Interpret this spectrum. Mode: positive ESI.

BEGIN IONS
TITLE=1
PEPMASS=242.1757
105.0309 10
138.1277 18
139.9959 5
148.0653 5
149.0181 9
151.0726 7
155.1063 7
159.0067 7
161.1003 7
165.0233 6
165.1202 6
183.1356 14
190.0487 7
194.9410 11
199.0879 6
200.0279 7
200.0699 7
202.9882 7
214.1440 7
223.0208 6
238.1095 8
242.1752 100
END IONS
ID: Ion formula probably C13H24NO3+. This scan alone may not settle the call. Retention 3.4 min.

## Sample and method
Species: Homo sapiens
Mass spectrometer: maXis
Material: feces
Project: Danone fermentation study
Tags: fecal, fermentation, fermented foods
Accession: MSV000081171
